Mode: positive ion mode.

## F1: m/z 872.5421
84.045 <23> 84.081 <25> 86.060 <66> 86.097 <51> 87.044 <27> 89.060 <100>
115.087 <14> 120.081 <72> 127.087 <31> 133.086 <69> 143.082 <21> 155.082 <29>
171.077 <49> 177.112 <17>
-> Fragments with one fitting formula: 171.077 C7H11N2O3+, 155.082 C7H11N2O2+, 143.082 C6H11N2O2+, 133.086 C6H13O3+, 127.087 C6H11N2O+, 120.081 C8H10N+, 115.087 C5H11N2O+, 89.060 C4H9O2+, 87.044 C4H7O2+, 86.097 C5H12N+, 86.060 C4H8NO+, 84.081 C5H10N+, 84.045 C4H6NO+. Possible markers: 133.086 (polyethylene glycol unit), 120.081 (phenylalanine immonium), 89.060 (polyethylene glycol unit). No confident formula. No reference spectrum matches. RT = 319 s

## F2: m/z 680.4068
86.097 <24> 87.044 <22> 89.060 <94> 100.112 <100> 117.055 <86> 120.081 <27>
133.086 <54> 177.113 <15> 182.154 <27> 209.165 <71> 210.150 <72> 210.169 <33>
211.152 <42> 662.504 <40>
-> Fragments with one fitting formula: 133.086 C6H13O3+, 120.081 C8H10N+, 117.055 C5H9O3+, 100.112 C6H14N+, 89.060 C4H9O2+, 87.044 C4H7O2+, 86.097 C5H12N+. Possible markers: 133.086 (polyethylene glycol unit), 120.081 (phenylalanine immonium), 89.060 (polyethylene glycol unit). No confident formula. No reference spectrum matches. RT = 323 s

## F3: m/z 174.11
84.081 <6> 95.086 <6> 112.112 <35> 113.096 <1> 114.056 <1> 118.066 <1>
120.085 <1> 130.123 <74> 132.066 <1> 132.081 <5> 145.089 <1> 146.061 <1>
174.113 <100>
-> No confident formula. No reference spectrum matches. RT = 281 s

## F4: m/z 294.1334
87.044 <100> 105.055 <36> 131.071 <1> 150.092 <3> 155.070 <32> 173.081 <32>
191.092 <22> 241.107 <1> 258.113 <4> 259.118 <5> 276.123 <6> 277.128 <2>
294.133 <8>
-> Fragments with one fitting formula: 173.081 C8H13O4+, 155.070 C8H11O3+, 105.055 C4H9O3+, 87.044 C4H7O2+. No confident formula. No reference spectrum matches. RT = 297 s

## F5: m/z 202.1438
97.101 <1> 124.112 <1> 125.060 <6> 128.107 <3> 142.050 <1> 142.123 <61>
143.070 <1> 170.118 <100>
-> Fragments with one fitting formula: 170.118 C9H16NO2+, 142.123 C8H16NO+. No confident formula. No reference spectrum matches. RT = 313 s

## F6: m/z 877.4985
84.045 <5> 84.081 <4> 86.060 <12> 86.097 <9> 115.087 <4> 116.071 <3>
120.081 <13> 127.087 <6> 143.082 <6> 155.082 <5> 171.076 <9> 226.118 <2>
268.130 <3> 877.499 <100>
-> Fragments with one fitting formula: 171.076 C7H11N2O3+, 155.082 C7H11N2O2+, 143.082 C6H11N2O2+, 127.087 C6H11N2O+, 120.081 C8H10N+, 116.071 C5H10NO2+, 115.087 C5H11N2O+, 86.097 C5H12N+, 86.060 C4H8NO+, 84.081 C5H10N+, 84.045 C4H6NO+. Possible markers: 120.081 (phenylalanine immonium), 86.097 (leucine or isoleucine immonium), 84.081 (lysine or pipecolate immonium). No confident formula. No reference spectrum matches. RT = 318 s

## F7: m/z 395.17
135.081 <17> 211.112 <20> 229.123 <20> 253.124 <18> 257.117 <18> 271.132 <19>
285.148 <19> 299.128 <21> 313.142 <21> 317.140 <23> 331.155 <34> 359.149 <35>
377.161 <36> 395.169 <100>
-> Fragments with one fitting formula: 135.081 C9H11O+. No confident formula. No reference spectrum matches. RT = 320 s

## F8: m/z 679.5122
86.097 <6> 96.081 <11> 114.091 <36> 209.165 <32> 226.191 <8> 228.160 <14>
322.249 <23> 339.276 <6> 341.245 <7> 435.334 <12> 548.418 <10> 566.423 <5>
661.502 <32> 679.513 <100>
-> Fragments with one fitting formula: 114.091 C6H12NO+, 96.081 C6H10N+, 86.097 C5H12N+. Possible markers: 86.097 (leucine or isoleucine immonium). No confident formula. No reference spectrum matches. RT = 309 s

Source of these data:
Source given for the study: environmental samples
Mass spectrometer: Q Exactive
Material: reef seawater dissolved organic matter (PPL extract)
Extract: solid-phase extraction (PPL)
Setting: coral reef, Moorea
Study: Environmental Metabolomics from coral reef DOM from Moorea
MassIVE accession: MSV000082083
